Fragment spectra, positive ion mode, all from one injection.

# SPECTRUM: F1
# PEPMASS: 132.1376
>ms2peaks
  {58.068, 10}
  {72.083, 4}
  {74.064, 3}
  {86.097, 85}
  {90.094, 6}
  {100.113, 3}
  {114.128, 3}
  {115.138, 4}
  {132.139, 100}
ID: Ion C7H18NO+, likely [M+H]+ of C7H17NO; structure open. Likely class: Organonitrogen compounds. A better scan would help confirm this. Observed at 475 s.
Peak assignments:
86.097 C5H12N+ (C2H6O lost)
132.139 precursor

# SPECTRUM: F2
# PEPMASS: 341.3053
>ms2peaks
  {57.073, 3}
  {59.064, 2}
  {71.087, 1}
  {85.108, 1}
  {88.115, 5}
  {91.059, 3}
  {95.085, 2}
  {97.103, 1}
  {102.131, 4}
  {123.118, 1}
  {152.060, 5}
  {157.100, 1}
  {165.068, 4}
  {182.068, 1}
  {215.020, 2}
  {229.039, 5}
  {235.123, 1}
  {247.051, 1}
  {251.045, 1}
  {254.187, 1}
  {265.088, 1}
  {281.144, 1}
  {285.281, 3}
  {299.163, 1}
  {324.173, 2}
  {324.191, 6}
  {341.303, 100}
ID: Best ion formula, uncertain: C21H41O3+. A better scan would help confirm this. Observed at 478 s.

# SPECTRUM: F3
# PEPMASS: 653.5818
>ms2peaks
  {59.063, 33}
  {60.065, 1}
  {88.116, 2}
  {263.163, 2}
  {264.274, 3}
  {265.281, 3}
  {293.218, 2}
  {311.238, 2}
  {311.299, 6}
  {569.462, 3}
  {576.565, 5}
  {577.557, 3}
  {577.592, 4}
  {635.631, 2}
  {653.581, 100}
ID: Composition C39H77N2O5+; not identified further. Another ion of the same compound would help confirm this. Observed at 479 s.

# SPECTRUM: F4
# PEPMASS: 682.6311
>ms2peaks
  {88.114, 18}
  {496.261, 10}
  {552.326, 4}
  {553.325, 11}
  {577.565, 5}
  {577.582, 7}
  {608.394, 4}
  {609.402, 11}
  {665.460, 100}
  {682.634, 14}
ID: Best ion formula, uncertain: C42H84NO5+. Some main peaks are unassigned, so the spectrum may be mixed. Observed at 479 s.

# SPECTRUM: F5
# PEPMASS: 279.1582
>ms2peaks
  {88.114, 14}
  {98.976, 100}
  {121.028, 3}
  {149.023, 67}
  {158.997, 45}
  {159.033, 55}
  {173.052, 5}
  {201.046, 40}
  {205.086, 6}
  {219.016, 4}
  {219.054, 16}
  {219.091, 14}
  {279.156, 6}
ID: Likely calcium adduct ion: CaC10H27N2O4+. Observed at 481 s.

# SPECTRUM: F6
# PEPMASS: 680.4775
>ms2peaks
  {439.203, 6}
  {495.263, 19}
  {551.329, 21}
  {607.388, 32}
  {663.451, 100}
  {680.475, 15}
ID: Likely Tris(2,4-di-tert-butylphenyl)phosphate, CC(C)(C)c1ccc(OP(=O)(Oc2ccc(C(C)(C)C)cc2C(C)(C)C)Oc2ccc(C(C)(C)C)cc2C(C)(C)C)c(C(C)(C)C)c1 or a close isomer (C42H63O4P, [M+NH4]+). Likely class: Organic phosphoric acids and derivatives. Observed at 481 s.
Peak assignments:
439.203 C26H32O4P+
495.263 C30H40O4P+ (C12H27N lost)
551.329 C34H48O4P+ (C8H19N lost)
607.388 C38H56O4P+ (C4H11N lost)
663.451 C42H64O4P+ (NH3 lost)
680.475 precursor
Possible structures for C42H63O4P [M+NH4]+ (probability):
Tris(2,4-di-tert-butylphenyl)phosphate, CC(C)(C)c1ccc(OP(=O)(Oc2ccc(C(C)(C)C)cc2C(C)(C)C)Oc2ccc(C(C)(C)C)cc2C(C)(C)C)c(C(C)(C)C)c1: 0.36
tris(3,5-ditert-butylphenyl) phosphate, CC(C)(C)c1cc(OP(=O)(Oc2cc(C(C)(C)C)cc(C(C)(C)C)c2)Oc2cc(C(C)(C)C)cc(C(C)(C)C)c2)cc(C(C)(C)C)c1: 0.04
none of these: 0.60

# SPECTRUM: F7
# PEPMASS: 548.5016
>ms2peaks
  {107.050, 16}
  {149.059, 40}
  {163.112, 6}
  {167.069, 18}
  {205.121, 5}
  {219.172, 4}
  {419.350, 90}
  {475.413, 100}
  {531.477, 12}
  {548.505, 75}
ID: Likely Irganox 1076, CCCCCCCCCCCCCCCCCCOC(=O)CCc1cc(C(C)(C)C)c(O)c(C(C)(C)C)c1 or a close isomer (C35H62O3, [M+NH4]+). Likely class: Fatty Acyls. Observed at 486 s.
Peak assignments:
107.050 C7H7O+
149.059 C9H9O2+
163.112 C11H15O+
167.069 C9H11O3+
205.121 C13H17O2+
419.350 C27H47O3+ (C8H19N lost)
475.413 C31H55O3+ (C4H11N lost)
531.477 C35H63O3+ (NH3 lost)
548.505 precursor
Possible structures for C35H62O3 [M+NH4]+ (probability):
Irganox 1076, CCCCCCCCCCCCCCCCCCOC(=O)CCc1cc(C(C)(C)C)c(O)c(C(C)(C)C)c1: 0.39
octadecyl 3-(2,3-ditert-butyl-4-hydroxyphenyl)propanoate, CCCCCCCCCCCCCCCCCCOC(=O)CCc1ccc(O)c(C(C)(C)C)c1C(C)(C)C: 0.03
none of these: 0.58

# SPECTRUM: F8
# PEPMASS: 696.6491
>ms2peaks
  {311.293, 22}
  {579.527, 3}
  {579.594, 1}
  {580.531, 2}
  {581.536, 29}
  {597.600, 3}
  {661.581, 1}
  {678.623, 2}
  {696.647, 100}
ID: [M]+ of C43H86NO5; a weak lead is 2-hydroxyethyl-methyl-bis(2-octadecanoyloxyethyl)azanium, CCCCCCCCCCCCCCCCCC(=O)OCC[N+](C)(CCO)CCOC(=O)CCCCCCCCCCCCCCCCC or something close to it. Observed at 487 s.
Peak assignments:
311.293 C20H39O2+
580.531 C36H70NO4+ (C7H16O lost)
597.600 C42H77O+ (CH9NO4 lost)
696.647 precursor
Possible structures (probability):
2-hydroxyethyl-methyl-bis(2-octadecanoyloxyethyl)azanium, CCCCCCCCCCCCCCCCCC(=O)OCC[N+](C)(CCO)CCOC(=O)CCCCCCCCCCCCCCCCC as [M]+: 0.41
CCCCCCCCCCCCCCCCCC(=O)OCCN(CCCO)CCOC(=O)CCCCCCCCCCCCCCCCC as [M+H]+: 0.07
none of these: 0.52

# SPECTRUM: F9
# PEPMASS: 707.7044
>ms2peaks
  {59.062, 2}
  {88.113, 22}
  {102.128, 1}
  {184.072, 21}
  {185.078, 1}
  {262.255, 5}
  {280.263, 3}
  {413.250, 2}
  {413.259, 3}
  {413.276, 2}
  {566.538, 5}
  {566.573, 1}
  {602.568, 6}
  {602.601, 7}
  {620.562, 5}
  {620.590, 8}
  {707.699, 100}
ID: Fragments with one fitting formula: 102.128 C6H16N+, 88.113 C5H14N+. Observed at 487 s.

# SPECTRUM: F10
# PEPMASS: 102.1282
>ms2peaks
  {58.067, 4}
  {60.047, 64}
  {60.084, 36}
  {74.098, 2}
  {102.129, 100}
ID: Best ion formula, uncertain: C6H16N+. Observed at 491 s.

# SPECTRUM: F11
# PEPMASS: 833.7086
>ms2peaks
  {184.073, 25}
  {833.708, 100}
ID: A weak lead: SM 42:0;O3, C47H97N2O7P, [M+H]+. A better scan would help confirm this. Observed at 492 s.
Peak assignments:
184.073 C5H15NO4P+
833.708 precursor

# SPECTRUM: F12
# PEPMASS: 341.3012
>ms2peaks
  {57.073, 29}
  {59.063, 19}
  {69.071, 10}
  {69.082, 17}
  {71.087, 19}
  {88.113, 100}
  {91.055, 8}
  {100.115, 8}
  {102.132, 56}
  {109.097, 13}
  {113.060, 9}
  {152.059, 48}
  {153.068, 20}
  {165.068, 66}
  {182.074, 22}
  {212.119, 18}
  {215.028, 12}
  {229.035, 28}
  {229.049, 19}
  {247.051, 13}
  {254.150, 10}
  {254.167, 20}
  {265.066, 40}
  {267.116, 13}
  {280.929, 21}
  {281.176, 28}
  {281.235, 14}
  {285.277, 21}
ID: Fragments with one fitting formula: 113.060 C6H9O2+, 91.055 C7H7+, 88.113 C5H14N+, 69.071 C5H9+. Observed at 503 s.

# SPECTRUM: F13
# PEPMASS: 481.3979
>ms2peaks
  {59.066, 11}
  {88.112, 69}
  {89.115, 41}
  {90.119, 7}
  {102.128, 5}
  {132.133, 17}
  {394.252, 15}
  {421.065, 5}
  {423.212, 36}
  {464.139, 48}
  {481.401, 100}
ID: Fragments with one fitting formula: 102.128 C6H16N+, 88.112 C5H14N+. Observed at 504 s.

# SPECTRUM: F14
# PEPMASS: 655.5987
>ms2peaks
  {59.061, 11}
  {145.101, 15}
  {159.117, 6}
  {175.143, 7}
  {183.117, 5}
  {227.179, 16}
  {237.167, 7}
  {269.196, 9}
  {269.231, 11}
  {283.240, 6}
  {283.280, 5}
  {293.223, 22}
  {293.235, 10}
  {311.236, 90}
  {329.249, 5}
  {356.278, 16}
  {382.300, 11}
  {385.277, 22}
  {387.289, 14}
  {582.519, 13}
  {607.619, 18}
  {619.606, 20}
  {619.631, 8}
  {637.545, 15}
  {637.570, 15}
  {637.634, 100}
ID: Best ion formula, uncertain: C39H79N2O5+. Another ion of the same compound would help confirm this. Observed at 505 s.

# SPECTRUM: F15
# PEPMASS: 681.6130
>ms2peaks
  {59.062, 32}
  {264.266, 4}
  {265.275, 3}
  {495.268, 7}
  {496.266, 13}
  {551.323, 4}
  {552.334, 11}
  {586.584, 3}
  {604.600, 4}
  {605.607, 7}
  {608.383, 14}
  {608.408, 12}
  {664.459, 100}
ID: Best ion formula, uncertain: C41H81N2O5+. Another ion of the same compound would help confirm this. Observed at 507 s.

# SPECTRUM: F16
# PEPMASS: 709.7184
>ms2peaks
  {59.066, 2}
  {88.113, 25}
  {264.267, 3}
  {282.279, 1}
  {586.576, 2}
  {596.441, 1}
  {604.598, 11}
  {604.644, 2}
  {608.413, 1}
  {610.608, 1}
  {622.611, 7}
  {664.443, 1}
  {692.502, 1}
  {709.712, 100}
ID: Candidate ion formulas, none certain: C45H93N2O3+ (50% of fragment height). Fragments with one fitting formula: 88.113 C5H14N+. Observed at 507 s.

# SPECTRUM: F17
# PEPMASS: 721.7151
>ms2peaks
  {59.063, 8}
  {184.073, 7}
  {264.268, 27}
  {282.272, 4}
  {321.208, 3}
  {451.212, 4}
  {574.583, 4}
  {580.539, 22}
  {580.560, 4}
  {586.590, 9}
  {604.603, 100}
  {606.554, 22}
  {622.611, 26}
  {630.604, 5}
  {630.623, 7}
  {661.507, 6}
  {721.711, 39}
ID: Candidate ion formulas, none certain: C46H93N2O3+ (44% of fragment height). Observed at 508 s.

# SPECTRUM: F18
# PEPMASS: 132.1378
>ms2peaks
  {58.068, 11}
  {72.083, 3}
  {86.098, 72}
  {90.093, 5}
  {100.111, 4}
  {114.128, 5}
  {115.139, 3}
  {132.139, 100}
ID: Best ion formula, uncertain: C7H18NO+. A better scan would help confirm this. Observed at 509 s.

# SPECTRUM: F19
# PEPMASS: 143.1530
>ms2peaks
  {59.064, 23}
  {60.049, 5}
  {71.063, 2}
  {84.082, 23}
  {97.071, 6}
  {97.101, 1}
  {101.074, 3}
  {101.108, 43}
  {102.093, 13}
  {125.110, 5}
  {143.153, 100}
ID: Ion C8H19N2+, likely [M+H]+ of C8H18N2; structure open. Observed at 509 s.
Peak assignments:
84.082 C5H10N+ (C3H9N lost)
101.108 C5H13N2+ (C3H6 lost)
143.153 precursor
Possible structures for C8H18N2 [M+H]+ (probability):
N,N'-di(propan-2-yl)ethene-1,2-diamine, CC(C)NC=CNC(C)C: 0.06
N,N'-di(propan-2-yl)ethanimidamide, CC(=NC(C)C)NC(C)C: 0.06
none of these: 0.88

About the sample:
Organism: Mus musculus
Sample: genotype: db/db; enos background: +/+; material: retina; health: diabetic
Data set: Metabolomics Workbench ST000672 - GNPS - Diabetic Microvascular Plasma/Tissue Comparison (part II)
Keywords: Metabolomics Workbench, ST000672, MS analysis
